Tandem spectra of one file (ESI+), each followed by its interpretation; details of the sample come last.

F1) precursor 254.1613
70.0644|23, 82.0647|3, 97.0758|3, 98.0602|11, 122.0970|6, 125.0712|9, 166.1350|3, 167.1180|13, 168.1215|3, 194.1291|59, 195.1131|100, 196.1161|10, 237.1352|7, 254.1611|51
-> [M+H]+ of C11H19N5O2; a weak lead is Verpacamide A, NC(N)=NCCCC1NC(=O)C2CCCN2C1=O or something close to it. Class: Carboxylic acids and derivatives. (p = 0.58). RT = 179 s.
Fragment ions: 254.1611 C11H20N5O2+ (precursor); 237.1352 C11H17N4O2+; 195.1131 C10H15N2O2+; 194.1291 C10H16N3O+; 167.1180 C9H15N2O+; 125.0712 C6H9N2O+; 122.0970 C8H12N+; 98.0602 C5H8NO+; 70.0644 C4H8N+
Candidates for C11H19N5O2 [M+H]+, with the chance of each: Verpacamide A, NC(N)=NCCCC1NC(=O)C2CCCN2C1=O (0.58); none of these (0.42)

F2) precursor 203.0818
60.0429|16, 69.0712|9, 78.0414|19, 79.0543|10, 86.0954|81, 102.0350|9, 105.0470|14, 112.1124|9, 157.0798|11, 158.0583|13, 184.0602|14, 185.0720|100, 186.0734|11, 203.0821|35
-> [M+H]+ of C11H10N2O2; best candidate, uncertain: Vasicinone, O=c1c2ccccc2nc2n1CCC2O. RT = 179 s

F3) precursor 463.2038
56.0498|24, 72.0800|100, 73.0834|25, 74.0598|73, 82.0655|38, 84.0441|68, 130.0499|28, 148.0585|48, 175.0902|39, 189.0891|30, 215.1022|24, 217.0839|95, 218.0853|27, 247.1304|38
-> Ion C18H31N4O10+, likely [M+H]+ of C18H30N4O10; structure open. Class: Polypeptides. A better scan would help confirm this. (p = 0.87). RT = 179 s.
Fragment ions: 217.0839 C11H11N3O2+•; 215.1022 C9H15N2O4+; 189.0891 C10H11N3O+•; 130.0499 C5H8NO3+; 84.0441 C4H6NO+; 82.0655 C5H8N+; 74.0598 C3H8NO+; 72.0800 C4H10N+; 56.0498 C3H6N+

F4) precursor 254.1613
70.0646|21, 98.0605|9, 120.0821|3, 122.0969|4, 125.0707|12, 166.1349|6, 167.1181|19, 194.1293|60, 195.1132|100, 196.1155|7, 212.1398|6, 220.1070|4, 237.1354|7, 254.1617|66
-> [M+H]+ of C11H19N5O2; a weak lead is Verpacamide A, NC(N)=NCCCC1NC(=O)C2CCCN2C1=O or something close to it. Class: Carboxylic acids and derivatives. (p = 0.59). RT = 180 s.
Fragment ions: 254.1617 C11H20N5O2+ (precursor); 237.1354 C11H17N4O2+; 212.1398 C10H18N3O2+; 195.1132 C10H15N2O2+; 194.1293 C10H16N3O+; 167.1181 C9H15N2O+; 166.1349 C9H16N3+; 125.0707 C6H9N2O+; 98.0605 C5H8NO+; 70.0646 C4H8N+
Candidates for C11H19N5O2 [M+H]+, with the chance of each: Verpacamide A, NC(N)=NCCCC1NC(=O)C2CCCN2C1=O (0.59); none of these (0.41)

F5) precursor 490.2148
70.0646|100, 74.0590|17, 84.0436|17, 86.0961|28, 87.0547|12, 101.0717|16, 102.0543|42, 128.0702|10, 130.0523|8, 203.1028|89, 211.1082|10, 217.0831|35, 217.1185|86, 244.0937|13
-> Ion C19H32N5O10+, likely [M+H]+ of C19H31N5O10; structure open. Class: Polypeptides. A better scan would help confirm this. (p = 0.90). RT = 180 s.
Fragment ions: 244.0937 C9H14N3O5+; 217.1185 C9H17N2O4+; 217.0831 C8H13N2O5+; 211.1082 C10H15N2O3+; 203.1028 C8H15N2O4+; 128.0702 C6H10NO2+; 102.0543 C4H8NO2+; 101.0717 C4H9N2O+; 87.0547 C3H7N2O+; 86.0961 C5H12N+; 84.0436 C4H6NO+; 70.0646 C4H8N+

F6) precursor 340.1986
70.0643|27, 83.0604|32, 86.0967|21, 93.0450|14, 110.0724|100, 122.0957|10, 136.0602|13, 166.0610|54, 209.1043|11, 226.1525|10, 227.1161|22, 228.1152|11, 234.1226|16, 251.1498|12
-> Best ion formula, uncertain: C15H26N5O4+. (p = 0.57). RT = 180 s.
Fragment ions: 251.1498 C12H19N4O2+; 209.1043 C9H13N4O2+; 166.0610 C7H8N3O2+; 136.0602 C4H10NO4+; 122.0957 C8H12N+; 93.0450 C5H5N2+; 86.0967 C5H12N+; 83.0604 C4H7N2+; 70.0643 C4H8N+
Candidates for C15H25N5O4 [M+H]+, with the chance of each: CCC(C)C(N)C(=O)NC(Cc1cnc[nH]1)C(=O)NC(C)C(=O)O (0.09); CC(C)CC(NC(=O)C(N)Cc1cnc[nH]1)C(=O)NC(C)C(=O)O (0.06); CC(C)CC(N)C(=O)NC(Cc1cnc[nH]1)C(=O)NC(C)C(=O)O (0.05); CCC(C)C(NC(=O)C(N)Cc1cnc[nH]1)C(=O)NC(C)C(=O)O (0.05); CC(C)CC(N)C(=O)NC(C)C(=O)NC(Cc1cnc[nH]1)C(=O)O (0.04); none of these (0.71)

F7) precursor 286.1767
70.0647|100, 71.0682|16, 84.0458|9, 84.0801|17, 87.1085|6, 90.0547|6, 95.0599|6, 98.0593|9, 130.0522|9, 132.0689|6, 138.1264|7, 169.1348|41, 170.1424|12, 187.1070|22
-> Ion C13H24N3O4+, likely [M+H]+ of C13H23N3O4; structure open. A better scan would help confirm this. (p = 0.74). RT = 180 s.
Fragment ions: 187.1070 C8H15N2O3+; 98.0593 C5H8NO+; 95.0599 C5H7N2+; 90.0547 C3H8NO2+; 84.0801 C5H10N+; 70.0647 C4H8N+
Candidates for C13H23N3O4 [M+H]+, with the chance of each: Pro-Val-Ala, CC(NC(=O)C(NC(=O)C1CCCN1)C(C)C)C(=O)O (0.16); Pro-Gly-Ile, CCC(C)C(NC(=O)CNC(=O)C1CCCN1)C(=O)O (0.04); COC(=O)CNC(=O)C1CCCN1C(=O)C(N)C(C)C (in silico) (0.03); none of these (0.77)

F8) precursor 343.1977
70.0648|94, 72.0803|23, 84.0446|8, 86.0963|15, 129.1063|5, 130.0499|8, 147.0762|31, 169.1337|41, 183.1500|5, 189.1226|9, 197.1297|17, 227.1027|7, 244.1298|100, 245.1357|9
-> [M+H]+ of C15H26N4O5; a weak lead is Val-Pro-Gln, CC(C)C(N)C(=O)N1CCCC1C(=O)NC(CCC(N)=O)C(=O)O or something close to it. Class: Carboxylic acids and derivatives. (p = 0.59). RT = 181 s.
Fragment ions: 244.1298 C10H18N3O4+; 227.1027 C10H15N2O4+; 197.1297 C10H17N2O2+; 189.1226 C8H17N2O3+; 183.1500 C10H19N2O+; 169.1337 C9H17N2O+; 147.0762 C5H11N2O3+; 130.0499 C5H8NO3+; 86.0963 C5H12N+; 84.0446 C4H6NO+; 72.0803 C4H10N+; 70.0648 C4H8N+
Candidates for C15H26N4O5 [M+H]+, with the chance of each: Val-Pro-Gln, CC(C)C(N)C(=O)N1CCCC1C(=O)NC(CCC(N)=O)C(=O)O (0.59); none of these (0.41)

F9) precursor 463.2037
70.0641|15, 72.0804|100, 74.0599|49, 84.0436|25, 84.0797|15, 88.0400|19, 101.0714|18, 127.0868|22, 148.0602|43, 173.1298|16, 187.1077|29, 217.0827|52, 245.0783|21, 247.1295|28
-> Ion C18H31N4O10+, likely [M+H]+ of C18H30N4O10; structure open. Class: Polypeptides. (p = 0.88). RT = 181 s.
Fragment ions: 247.1295 C10H19N2O5+; 217.0827 C8H13N2O5+; 187.1077 C8H15N2O3+; 148.0602 C5H10NO4+; 127.0868 C6H11N2O+; 101.0714 C4H9N2O+; 88.0400 C3H6NO2+; 84.0436 C4H6NO+; 74.0599 C3H8NO+; 72.0804 C4H10N+

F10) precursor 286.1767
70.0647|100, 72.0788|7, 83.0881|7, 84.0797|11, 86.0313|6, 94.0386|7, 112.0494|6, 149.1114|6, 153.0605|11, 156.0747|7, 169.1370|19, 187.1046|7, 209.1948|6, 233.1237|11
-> Best ion formula, uncertain: C13H24N3O4+. Class: Carboxylic acids and derivatives. (p = 0.81). RT = 181 s.
Fragment ions: 70.0647 C4H8N+
Candidates for C13H23N3O4 [M+H]+, with the chance of each: Val-Pro-Ala, CC(NC(=O)C1CCCN1C(=O)C(N)C(C)C)C(=O)O (0.07); Pro-Val-Ala, CC(NC(=O)C(NC(=O)C1CCCN1)C(C)C)C(=O)O (0.05); COC(=O)CNC(=O)C1CCCN1C(=O)C(N)C(C)C (in silico) (0.04); CCCC(NC(=O)C1CCCN1)C(=O)NC(C)C(=O)O (in silico) (0.03); none of these (0.81)

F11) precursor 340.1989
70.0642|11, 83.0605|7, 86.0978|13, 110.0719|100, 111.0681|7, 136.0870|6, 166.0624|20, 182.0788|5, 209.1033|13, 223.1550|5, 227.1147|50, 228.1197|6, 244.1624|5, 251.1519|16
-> [M+H]+ of C15H25N5O4; a weak lead is CCC(C)C(N)C(=O)NC(Cc1cnc[nH]1)C(=O)NC(C)C(=O)O or something close to it. Class: Polypeptides. (p = 0.52). RT = 181 s.
Fragment ions: 227.1147 C9H15N4O3+; 223.1550 C11H19N4O+; 209.1033 C9H13N4O2+; 166.0624 C9H10O3+•; 136.0870 C7H10N3+; 110.0719 C5H8N3+; 83.0605 C4H7N2+
Candidates for C15H25N5O4 [M+H]+, with the chance of each: CCC(C)C(N)C(=O)NC(Cc1cnc[nH]1)C(=O)NC(C)C(=O)O (0.46); CC(C)CC(N)C(=O)NC(Cc1cnc[nH]1)C(=O)NC(C)C(=O)O (0.04); none of these (0.50)

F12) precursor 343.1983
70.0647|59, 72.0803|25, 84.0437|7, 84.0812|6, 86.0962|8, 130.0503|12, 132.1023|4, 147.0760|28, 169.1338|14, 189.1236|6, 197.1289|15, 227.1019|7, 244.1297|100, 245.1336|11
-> [M+H]+ of C15H26N4O5; a weak lead is Val-Pro-Gln, CC(C)C(N)C(=O)N1CCCC1C(=O)NC(CCC(N)=O)C(=O)O or something close to it. Class: Carboxylic acids and derivatives. (p = 0.59). RT = 182 s.
Fragment ions: 244.1297 C10H18N3O4+; 197.1289 C10H17N2O2+; 189.1236 C8H17N2O3+; 169.1338 C9H17N2O+; 147.0760 C5H11N2O3+; 130.0503 C5H8NO3+; 86.0962 C5H12N+; 84.0812 C5H10N+; 84.0437 C4H6NO+; 72.0803 C4H10N+; 70.0647 C4H8N+
Candidates for C15H26N4O5 [M+H]+, with the chance of each: Val-Pro-Gln, CC(C)C(N)C(=O)N1CCCC1C(=O)NC(CCC(N)=O)C(=O)O (0.59); none of these (0.41)

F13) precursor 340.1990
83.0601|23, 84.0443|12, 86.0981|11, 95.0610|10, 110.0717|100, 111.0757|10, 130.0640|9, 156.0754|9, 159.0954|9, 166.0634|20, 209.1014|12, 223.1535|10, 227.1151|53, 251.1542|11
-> Ion C15H26N5O4+, likely [M+H]+ of C15H25N5O4; structure open. A better scan would help confirm this. (p = 0.73). RT = 182 s.
Fragment ions: 166.0634 C9H10O3+•; 110.0717 C5H8N3+; 95.0610 C5H7N2+; 84.0443 C4H6NO+; 83.0601 C4H7N2+
Candidates for C15H25N5O4 [M+H]+, with the chance of each: CCC(C)C(NC(=O)C(N)Cc1cnc[nH]1)C(=O)NC(C)C(=O)O (0.10); CCC(C)C(N)C(=O)NC(Cc1cnc[nH]1)C(=O)NC(C)C(=O)O (0.07); CC(C)CC(N)C(=O)NC(Cc1cnc[nH]1)C(=O)NC(C)C(=O)O (0.07); CC(C)CC(NC(=O)C(N)Cc1cnc[nH]1)C(=O)NC(C)C(=O)O (0.06); none of these (0.70)

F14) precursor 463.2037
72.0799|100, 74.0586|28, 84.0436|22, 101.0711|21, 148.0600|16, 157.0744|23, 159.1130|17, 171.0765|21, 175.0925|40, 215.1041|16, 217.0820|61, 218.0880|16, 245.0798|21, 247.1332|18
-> Ion C18H31N4O10+, likely [M+H]+ of C18H30N4O10; structure open. Class: Polypeptides. A better scan would help confirm this. (p = 0.87). RT = 182 s.
Fragment ions: 247.1332 C15H19O3+; 245.0798 C12H11N3O3+•; 217.0820 C8H13N2O5+; 171.0765 C7H11N2O3+; 159.1130 C7H15N2O2+; 148.0600 C5H10NO4+; 101.0711 C4H9N2O+; 84.0436 C4H6NO+; 72.0799 C4H10N+

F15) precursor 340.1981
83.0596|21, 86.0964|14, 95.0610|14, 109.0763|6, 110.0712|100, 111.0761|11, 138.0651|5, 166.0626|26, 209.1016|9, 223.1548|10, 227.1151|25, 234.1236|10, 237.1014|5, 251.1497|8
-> [M+H]+ of C15H25N5O4; a weak lead is CCC(C)C(N)C(=O)NC(Cc1cnc[nH]1)C(=O)NC(C)C(=O)O or something close to it. Class: Polypeptides. (p = 0.52). RT = 183 s.
Fragment ions: 251.1497 C12H19N4O2+; 234.1236 C12H16N3O2+; 223.1548 C11H19N4O+; 166.0626 C9H10O3+•; 110.0712 C5H8N3+; 109.0763 C6H9N2+; 95.0610 C5H7N2+; 86.0964 C5H12N+; 83.0596 C4H7N2+
Candidates for C15H25N5O4 [M+H]+, with the chance of each: CCC(C)C(N)C(=O)NC(Cc1cnc[nH]1)C(=O)NC(C)C(=O)O (0.46); CC(C)CC(N)C(=O)NC(Cc1cnc[nH]1)C(=O)NC(C)C(=O)O (0.04); none of these (0.50)

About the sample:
Sample origin: Pseudomonas aeruginosa
Mass spectrometer: timsTOF Pro
Preparation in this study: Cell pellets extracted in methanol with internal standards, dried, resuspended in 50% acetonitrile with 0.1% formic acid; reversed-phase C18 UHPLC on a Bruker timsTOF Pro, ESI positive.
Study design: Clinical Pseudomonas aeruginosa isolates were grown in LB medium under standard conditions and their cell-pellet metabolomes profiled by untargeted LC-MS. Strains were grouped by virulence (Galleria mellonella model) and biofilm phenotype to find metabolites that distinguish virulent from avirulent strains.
Medium: LB medium
Strain: isolate CH2706
Time: grown to OD600 about 2
Method: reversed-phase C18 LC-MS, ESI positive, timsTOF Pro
Material: bacterial cell pellet
Extract: methanol
Study: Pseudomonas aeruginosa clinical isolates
